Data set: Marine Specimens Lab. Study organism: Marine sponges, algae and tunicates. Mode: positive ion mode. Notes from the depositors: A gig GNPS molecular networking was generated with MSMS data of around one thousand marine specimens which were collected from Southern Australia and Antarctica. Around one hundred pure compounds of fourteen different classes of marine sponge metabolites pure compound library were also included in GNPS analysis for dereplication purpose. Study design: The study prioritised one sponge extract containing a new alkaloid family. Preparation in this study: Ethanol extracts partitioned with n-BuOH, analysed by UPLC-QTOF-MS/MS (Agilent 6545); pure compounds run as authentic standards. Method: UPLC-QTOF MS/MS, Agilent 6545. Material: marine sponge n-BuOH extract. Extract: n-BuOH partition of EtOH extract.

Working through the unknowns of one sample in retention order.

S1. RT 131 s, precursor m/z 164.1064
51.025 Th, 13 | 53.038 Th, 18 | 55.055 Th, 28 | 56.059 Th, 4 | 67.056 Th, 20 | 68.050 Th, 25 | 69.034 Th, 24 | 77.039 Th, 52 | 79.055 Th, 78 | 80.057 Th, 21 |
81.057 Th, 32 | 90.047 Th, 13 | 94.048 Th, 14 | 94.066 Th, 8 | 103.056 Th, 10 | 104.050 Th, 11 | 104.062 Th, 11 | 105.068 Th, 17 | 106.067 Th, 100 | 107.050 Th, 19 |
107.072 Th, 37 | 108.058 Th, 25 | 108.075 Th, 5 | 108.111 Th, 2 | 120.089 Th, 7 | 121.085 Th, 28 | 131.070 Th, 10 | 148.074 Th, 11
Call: Ion C10H14NO+, likely [M+H]+ of C10H13NO; structure open. This scan alone may not settle the call.
Peaks:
  53.038 = C4H5+
  55.055 = C4H7+
  67.056 = C5H7+ loss of C5H7NO
  68.050 = C4H6N+ loss of C6H8O
  69.034 = C4H5O+ loss of C6H9N
  77.039 = C6H5+ loss of C4H9NO
  79.055 = C6H7+ loss of C4H7NO
  94.066 = C6H8N+ loss of C4H6O
  103.056 = C8H7+ loss of C2H7NO
  104.050 = C7H6N+ loss of C3H8O
  107.050 = C7H7O+ loss of C3H7N

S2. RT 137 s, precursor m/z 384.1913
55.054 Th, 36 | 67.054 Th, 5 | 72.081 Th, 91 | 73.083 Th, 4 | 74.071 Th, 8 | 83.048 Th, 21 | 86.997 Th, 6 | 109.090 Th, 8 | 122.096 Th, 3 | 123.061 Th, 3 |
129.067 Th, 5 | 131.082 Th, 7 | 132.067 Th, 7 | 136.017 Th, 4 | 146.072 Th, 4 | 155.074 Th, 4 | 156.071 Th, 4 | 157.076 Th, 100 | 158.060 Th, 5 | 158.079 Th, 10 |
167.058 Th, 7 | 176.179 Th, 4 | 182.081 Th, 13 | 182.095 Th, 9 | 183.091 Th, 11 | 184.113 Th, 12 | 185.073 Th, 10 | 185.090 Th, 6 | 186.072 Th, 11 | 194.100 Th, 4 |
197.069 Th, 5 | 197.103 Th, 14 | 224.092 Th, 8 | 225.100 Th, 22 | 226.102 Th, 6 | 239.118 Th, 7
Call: Low-mass fragments fit 74.071 C2H8N3+, 72.081 C4H10N+, 55.054 C4H7+.

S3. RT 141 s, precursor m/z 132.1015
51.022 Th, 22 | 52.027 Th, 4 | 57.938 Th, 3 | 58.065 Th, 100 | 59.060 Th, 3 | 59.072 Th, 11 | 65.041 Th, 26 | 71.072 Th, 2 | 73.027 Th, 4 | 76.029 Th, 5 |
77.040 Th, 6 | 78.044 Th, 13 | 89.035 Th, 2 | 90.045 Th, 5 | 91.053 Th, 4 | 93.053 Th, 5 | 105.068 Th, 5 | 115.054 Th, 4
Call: Composition C6H14NO2+; not identified further. This scan alone may not settle the call.
Peaks:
  51.022 = C4H3+ loss of C2H11NO2
  58.065 = C3H8N+ loss of C3H6O2
  73.027 = C3H5O2+ loss of C3H9N
Structure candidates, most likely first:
  0.04 (3-hydroxy-2-oxopropyl)-trimethylazanium, C[N+](C)(C)CC(=O)CO as [M]+
  0.04 Alanine betaine, CC(C(=O)[O-])[N+](C)(C)C as [M]+
  0.03 (2-methoxy-2-oxoethyl)-trimethylazanium, COC(=O)C[N+](C)(C)C as [M]+
  0.89 something else
